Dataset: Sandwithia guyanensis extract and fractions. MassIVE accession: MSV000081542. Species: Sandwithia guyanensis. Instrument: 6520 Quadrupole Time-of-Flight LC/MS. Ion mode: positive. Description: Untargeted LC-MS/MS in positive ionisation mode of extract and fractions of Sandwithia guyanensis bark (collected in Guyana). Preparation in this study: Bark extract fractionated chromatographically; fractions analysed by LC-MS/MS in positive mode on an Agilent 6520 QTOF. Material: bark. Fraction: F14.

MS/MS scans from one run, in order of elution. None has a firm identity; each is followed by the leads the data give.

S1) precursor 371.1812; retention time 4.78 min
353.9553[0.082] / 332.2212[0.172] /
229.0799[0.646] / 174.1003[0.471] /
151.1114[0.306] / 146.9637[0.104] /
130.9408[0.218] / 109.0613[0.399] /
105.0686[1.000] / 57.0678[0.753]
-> Best ion formula, uncertain: C20H28NaO5+. This scan alone may not settle the call.

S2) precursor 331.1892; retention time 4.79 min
199.1112[0.644] C14H15O+ / 173.0978[0.534] /
171.1180[0.502] / 119.0851[0.383] C9H11+ /
107.0855[0.799] C8H11+ / 95.0854[0.590] C7H11+ /
81.0705[0.413] C6H9+ / 69.0707[0.603] C5H9+ /
57.0337[1.000] C3H5O+ / 55.0542[0.619] C4H7+
-> C20H27O4+; most likely C20H26O4 as [M+H]+. No structure assigned.

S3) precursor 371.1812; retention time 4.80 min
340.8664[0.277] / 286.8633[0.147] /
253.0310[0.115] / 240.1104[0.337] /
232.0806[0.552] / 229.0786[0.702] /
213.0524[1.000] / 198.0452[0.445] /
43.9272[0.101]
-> Best ion formula, uncertain: C20H28NaO5+.

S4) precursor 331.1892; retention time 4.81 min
199.1124[0.703] C14H15O+ / 173.0944[0.735] /
159.0775[1.000] / 143.0839[0.900] /
141.0692[0.735] C11H9+ / 133.1006[0.913] C10H13+ /
109.0638[0.750] / 81.0698[0.971] C6H9+ /
69.0698[0.739] C5H9+ / 57.0322[0.652]
-> C20H27O4+; most likely C20H26O4 as [M+H]+. No structure assigned.
Chance of each structure for C20H26O4 [M+H]+: Jolkinolide B, CC1=C2C3OC34CCC3C(C)(C)CCCC3(C)C4C3OC23OC1=O 0.20; something else 0.80

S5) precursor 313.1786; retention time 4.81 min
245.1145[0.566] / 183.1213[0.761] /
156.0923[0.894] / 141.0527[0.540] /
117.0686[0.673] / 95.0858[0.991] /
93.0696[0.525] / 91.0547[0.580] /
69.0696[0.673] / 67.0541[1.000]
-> Composition C20H25O3+; not identified further.

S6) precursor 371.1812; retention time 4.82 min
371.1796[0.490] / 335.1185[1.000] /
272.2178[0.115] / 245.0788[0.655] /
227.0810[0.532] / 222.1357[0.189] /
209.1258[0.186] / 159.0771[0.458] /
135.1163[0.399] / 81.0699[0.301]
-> Best ion formula, uncertain: C20H28NaO5+. This scan alone may not settle the call.

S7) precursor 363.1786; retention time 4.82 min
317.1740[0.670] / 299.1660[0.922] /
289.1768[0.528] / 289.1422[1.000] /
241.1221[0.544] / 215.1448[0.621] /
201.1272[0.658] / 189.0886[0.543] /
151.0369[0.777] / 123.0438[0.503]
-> Composition C20H27O6+; not identified further.

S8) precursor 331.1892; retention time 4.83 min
227.1398[0.578] / 201.0899[0.615] /
181.1031[0.551] / 143.0855[0.837] C11H11+ /
135.1149[0.513] / 133.0991[0.535] /
119.0863[1.000] C9H11+ / 95.0856[0.683] C7H11+ /
69.0331[0.582] C4H5O+ / 67.0540[0.569] C5H7+
-> C20H27O4+; most likely C20H26O4 as [M+H]+. No structure assigned.
Chance of each structure for C20H26O4 [M+H]+: Jolkinolide B, CC1=C2C3OC34CCC3C(C)(C)CCCC3(C)C4C3OC23OC1=O 0.15; something else 0.85

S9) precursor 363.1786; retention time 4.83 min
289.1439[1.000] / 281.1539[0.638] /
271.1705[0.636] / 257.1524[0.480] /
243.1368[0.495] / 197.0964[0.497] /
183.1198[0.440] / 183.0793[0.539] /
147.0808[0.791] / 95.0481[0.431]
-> C20H27O6+; most likely C20H26O6 as [M+H]+. No structure assigned.

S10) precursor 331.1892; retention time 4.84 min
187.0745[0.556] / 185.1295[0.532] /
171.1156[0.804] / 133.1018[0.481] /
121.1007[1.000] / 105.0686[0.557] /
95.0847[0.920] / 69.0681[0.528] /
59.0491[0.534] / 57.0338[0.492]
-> C20H27O4+; most likely C20H26O4 as [M+H]+. No structure assigned.

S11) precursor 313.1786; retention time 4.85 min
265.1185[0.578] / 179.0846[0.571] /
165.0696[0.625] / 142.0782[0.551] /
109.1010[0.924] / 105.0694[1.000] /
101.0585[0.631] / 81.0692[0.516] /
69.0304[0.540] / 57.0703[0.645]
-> C20H25O3+; most likely C20H24O3 as [M+H]+. No structure assigned.

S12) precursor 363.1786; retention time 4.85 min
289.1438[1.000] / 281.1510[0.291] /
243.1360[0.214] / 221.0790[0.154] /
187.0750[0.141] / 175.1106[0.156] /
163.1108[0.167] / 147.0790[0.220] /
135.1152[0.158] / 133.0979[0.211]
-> C20H27O6+; most likely C20H26O6 as [M+H]+. No structure assigned.

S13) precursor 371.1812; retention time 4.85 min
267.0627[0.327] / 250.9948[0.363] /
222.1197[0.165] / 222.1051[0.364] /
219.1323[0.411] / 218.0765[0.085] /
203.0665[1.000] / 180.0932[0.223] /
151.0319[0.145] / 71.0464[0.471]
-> Best ion formula, uncertain: C20H28NaO5+. This scan alone may not settle the call. Much of the strong signal is not assigned to this ion.

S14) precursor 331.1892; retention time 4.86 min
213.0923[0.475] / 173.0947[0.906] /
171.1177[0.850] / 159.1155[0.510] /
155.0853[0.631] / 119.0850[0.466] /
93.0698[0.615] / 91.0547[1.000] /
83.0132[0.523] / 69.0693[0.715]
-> C20H27O4+; most likely C20H26O4 as [M+H]+. No structure assigned.

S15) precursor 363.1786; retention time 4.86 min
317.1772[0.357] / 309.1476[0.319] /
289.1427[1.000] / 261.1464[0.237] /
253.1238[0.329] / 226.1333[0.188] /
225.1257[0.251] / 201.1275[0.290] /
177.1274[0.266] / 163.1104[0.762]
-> C20H27O6+; most likely C20H26O6 as [M+H]+. No structure assigned.

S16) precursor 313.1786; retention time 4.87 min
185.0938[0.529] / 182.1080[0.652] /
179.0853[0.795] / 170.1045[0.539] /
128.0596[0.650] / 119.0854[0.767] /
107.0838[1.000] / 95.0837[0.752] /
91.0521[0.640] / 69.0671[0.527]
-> Composition C20H25O3+; not identified further. Much of the strong signal is not assigned to this ion.

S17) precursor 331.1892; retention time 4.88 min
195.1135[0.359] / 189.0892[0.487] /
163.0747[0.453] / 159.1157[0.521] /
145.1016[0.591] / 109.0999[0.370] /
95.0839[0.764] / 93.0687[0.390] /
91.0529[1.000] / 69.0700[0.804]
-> C20H27O4+; most likely C20H26O4 as [M+H]+. No structure assigned.

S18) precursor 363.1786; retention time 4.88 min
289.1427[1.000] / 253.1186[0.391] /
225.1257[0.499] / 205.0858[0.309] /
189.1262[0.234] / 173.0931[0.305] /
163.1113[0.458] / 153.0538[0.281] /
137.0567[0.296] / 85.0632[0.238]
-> C20H27O6+; most likely C20H26O6 as [M+H]+. No structure assigned.

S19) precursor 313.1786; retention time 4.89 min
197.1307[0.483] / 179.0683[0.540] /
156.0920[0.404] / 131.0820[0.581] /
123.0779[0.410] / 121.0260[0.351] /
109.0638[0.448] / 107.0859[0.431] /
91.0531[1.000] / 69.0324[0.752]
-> Composition C20H25O3+; not identified further.

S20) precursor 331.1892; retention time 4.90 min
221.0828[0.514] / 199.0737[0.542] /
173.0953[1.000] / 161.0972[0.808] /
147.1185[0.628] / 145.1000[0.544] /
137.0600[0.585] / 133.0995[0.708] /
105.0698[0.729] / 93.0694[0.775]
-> C20H27O4+; most likely C20H26O4 as [M+H]+. No structure assigned.

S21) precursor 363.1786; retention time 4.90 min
317.1772[0.176] / 289.1444[1.000] C17H21O4+ (C3H6O2 lost) /
287.1258[0.197] / 281.1537[0.383] C19H21O2+ (CH6O4 lost) /
175.0737[0.169] / 163.1108[0.233] /
161.0958[0.185] C11H13O+ / 133.1011[0.173] C10H13+ /
71.0489[0.239] C4H7O+ / 55.0542[0.187] C4H7+
-> C20H27O6+; most likely C20H26O6 as [M+H]+. No structure assigned.
Chance of each structure for C20H28O7 [M+H-H2O]+: Chaparrin, CC1=CC(O)C(O)C2(C)C1CC1OC(=O)CC3C(C)C(O)C4(O)OCC13C42 0.10; something else 0.90

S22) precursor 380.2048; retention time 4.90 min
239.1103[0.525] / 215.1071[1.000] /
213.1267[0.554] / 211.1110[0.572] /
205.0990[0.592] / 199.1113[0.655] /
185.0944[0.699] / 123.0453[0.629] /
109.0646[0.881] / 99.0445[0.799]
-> Composition C20H30NO6+; not identified further.

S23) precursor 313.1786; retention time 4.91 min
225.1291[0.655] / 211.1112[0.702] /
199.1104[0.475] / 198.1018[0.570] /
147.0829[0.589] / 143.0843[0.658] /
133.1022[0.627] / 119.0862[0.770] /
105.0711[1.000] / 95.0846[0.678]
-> Composition C20H25O3+; not identified further.

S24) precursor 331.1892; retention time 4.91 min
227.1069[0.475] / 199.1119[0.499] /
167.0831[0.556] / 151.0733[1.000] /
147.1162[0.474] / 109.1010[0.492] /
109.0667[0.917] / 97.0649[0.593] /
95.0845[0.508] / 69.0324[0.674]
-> Composition C20H27O4+; not identified further.

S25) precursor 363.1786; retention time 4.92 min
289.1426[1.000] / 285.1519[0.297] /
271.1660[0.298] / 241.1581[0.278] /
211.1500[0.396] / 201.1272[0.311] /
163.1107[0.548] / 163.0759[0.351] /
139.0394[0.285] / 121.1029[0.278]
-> C20H27O6+; most likely C20H26O6 as [M+H]+. No structure assigned.

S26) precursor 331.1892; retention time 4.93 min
210.1064[0.454] / 199.1114[0.287] C14H15O+ /
195.1084[0.290] / 173.0977[0.355] /
157.1008[0.366] C12H13+ / 133.0633[0.361] /
119.0856[0.389] C9H11+ / 109.0647[0.517] C7H9O+ /
95.0860[1.000] C7H11+ / 69.0703[0.362] C5H9+
-> C20H27O4+; most likely C20H26O4 as [M+H]+. No structure assigned.

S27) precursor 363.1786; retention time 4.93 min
299.1625[0.216] / 289.1436[1.000] C17H21O4+ (C3H6O2 lost) /
253.1573[0.283] / 243.1395[0.299] /
239.1420[0.428] C17H19O+ / 229.1228[0.342] C15H17O2+ /
211.1115[0.263] C15H15O+ / 163.1115[0.366] C11H15O+ /
147.0796[0.252] C10H11O+ / 109.0990[0.260]
-> C20H27O6+; most likely C20H26O6 as [M+H]+. No structure assigned.

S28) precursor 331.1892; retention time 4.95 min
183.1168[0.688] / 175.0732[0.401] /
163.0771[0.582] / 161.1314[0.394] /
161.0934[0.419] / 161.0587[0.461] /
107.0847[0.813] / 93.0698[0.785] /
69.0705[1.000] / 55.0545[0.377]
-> Composition C20H27O4+; not identified further.

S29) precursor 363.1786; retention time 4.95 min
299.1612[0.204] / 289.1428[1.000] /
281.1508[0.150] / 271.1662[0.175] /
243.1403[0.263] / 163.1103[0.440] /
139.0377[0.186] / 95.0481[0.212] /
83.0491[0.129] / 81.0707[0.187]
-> C20H27O6+; most likely C20H26O6 as [M+H]+. No structure assigned.

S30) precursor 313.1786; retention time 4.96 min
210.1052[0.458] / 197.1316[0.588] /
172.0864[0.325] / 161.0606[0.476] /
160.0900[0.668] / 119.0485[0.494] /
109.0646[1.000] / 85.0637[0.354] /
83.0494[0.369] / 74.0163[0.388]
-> Composition C20H25O3+; not identified further.

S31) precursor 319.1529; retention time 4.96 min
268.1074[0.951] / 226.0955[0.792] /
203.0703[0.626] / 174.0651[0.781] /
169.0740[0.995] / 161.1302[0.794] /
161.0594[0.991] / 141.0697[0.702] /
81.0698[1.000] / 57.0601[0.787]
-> Composition C18H23O5+; not identified further.

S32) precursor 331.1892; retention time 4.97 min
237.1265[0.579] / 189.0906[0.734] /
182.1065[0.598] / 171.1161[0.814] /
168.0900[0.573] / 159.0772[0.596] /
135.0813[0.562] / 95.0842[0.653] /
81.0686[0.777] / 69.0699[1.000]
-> C20H27O4+; most likely C20H26O4 as [M+H]+. No structure assigned.

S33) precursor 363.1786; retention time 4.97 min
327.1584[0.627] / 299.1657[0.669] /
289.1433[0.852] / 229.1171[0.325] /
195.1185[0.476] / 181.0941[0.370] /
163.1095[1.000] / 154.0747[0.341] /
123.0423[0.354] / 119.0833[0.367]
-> C20H27O6+; most likely C20H26O6 as [M+H]+. No structure assigned.

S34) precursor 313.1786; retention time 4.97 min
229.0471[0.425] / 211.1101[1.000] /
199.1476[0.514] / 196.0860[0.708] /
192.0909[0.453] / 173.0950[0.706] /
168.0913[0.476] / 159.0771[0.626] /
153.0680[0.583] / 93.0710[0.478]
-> Best ion formula, uncertain: C20H25O3+. Much of the strong signal is not assigned to this ion.
